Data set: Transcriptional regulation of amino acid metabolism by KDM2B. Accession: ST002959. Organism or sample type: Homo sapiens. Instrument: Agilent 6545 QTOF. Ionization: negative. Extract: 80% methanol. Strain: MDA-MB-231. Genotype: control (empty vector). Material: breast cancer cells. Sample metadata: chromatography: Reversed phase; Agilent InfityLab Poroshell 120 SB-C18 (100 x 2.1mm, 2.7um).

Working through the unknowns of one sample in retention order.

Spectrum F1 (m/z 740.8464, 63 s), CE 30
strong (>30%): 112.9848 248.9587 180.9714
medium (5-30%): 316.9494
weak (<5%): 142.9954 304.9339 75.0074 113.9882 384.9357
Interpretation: Likely salt cluster ion: C11H11O22Na9K-.

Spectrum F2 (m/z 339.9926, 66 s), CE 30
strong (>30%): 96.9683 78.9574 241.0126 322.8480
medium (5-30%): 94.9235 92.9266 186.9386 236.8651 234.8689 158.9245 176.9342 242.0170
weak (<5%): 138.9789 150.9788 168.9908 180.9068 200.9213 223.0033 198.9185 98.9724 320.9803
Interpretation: Reads as inorganic or metal-containing ion.

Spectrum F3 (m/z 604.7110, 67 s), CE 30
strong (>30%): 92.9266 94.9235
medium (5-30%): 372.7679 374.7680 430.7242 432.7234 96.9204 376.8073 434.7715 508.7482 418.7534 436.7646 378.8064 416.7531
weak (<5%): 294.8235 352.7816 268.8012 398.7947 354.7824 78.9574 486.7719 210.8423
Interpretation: Reads as inorganic or metal-containing ion.

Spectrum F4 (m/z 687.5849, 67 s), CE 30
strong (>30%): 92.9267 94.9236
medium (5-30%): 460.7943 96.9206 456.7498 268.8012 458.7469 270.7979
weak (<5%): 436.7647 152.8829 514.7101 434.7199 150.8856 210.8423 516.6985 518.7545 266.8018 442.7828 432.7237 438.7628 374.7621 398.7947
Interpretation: Reads as inorganic or metal-containing ion.

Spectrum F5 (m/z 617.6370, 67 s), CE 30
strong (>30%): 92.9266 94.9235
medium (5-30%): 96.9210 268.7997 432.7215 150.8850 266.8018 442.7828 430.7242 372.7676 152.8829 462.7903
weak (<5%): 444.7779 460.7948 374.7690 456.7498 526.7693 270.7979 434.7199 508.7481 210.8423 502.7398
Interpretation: Reads as inorganic or metal-containing ion.

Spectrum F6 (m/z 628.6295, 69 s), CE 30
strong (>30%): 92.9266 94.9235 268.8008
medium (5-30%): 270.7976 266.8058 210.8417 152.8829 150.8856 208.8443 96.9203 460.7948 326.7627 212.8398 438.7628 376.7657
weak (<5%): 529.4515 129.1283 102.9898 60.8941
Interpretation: Reads as inorganic or metal-containing ion.

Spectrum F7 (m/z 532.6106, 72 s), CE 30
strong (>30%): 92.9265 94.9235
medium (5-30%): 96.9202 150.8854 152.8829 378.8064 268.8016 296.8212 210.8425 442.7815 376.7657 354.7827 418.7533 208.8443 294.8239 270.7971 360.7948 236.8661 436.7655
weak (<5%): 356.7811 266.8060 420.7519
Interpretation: Reads as inorganic or metal-containing ion.

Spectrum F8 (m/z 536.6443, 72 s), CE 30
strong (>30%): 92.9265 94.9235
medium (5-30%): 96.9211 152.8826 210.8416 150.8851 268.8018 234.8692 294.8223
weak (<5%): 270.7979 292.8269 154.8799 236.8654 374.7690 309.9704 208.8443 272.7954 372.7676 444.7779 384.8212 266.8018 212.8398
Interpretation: Reads as inorganic or metal-containing ion.

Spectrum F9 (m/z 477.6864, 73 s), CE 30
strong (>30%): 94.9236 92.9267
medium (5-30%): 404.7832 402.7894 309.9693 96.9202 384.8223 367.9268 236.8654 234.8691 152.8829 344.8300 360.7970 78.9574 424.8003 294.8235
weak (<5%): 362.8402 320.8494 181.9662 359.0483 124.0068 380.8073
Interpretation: Reads as inorganic or metal-containing ion.

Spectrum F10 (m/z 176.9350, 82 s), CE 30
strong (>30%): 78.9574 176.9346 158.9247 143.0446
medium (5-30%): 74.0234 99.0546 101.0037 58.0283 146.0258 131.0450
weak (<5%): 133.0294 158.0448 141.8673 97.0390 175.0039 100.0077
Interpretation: Losses from the precursor: H3PO4 to 78.9574. Formula: undetermined. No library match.

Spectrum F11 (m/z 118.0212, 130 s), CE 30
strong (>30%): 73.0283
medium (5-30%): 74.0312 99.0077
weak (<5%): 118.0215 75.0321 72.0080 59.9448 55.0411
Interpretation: Formula: undetermined. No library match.

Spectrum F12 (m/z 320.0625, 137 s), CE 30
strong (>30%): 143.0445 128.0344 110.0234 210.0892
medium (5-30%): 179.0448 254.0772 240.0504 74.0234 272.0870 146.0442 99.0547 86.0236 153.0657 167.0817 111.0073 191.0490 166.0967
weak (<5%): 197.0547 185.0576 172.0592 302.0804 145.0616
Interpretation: Ion C11H14NO10-, likely [M-H]- of C11H15NO10; structure open.

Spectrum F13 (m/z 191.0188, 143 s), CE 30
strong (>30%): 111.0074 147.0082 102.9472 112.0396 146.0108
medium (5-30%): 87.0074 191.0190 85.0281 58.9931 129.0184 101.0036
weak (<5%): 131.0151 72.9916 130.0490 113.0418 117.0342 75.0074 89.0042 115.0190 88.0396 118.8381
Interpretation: Ion C6H7O7-, likely [M-H]- of C6H8O7; structure open. Some main peaks are unassigned, so the spectrum may be mixed.

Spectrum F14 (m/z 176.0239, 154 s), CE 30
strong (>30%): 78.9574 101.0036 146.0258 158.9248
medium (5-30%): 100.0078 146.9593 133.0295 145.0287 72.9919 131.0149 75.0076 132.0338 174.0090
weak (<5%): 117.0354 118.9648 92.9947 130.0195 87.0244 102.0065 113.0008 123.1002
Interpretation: Formula: undetermined. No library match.

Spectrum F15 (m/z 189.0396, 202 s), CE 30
strong (>30%): 171.0278 [C7H7O5- (loss of H2O)] 127.0385 [C6H7O3- (loss of CH2O3)] 146.0106 101.0034
medium (5-30%): 145.0150 131.0336 [C5H7O4- (loss of C2H2O2)] 99.0079 [C4H3O3- (loss of C3H6O3)] 101.9509 132.9174 112.0385 111.0075 [C5H3O3- (loss of C2H6O3)] 71.0123 [C3H3O2-] 172.0318 83.0487 [C5H7O-] 87.0075 [C3H3O3-] 57.9968
weak (<5%): 128.0427 73.0283 [C3H5O2-]
Interpretation: Ion C7H9O6-, likely [M-H]- of C7H10O6; structure open.
Possible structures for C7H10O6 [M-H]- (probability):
- 3-Dehydroquinic acid, O=C1CC(O)(C(=O)O)CC(O)C1O: 21%
- 3-carboxyadipic acid, O=C(O)CCC(CC(=O)O)C(=O)O: 6%
- 4-Oxidanyl-2-Oxidanylidene-Heptanedioic Acid, O=C(O)CCC(O)CC(=O)C(=O)O: 3%
- 2-hydroxy-2-(2-oxopropyl)butanedioic Acid, CC(=O)CC(O)(CC(=O)O)C(=O)O: 3%
- none of these: 67%
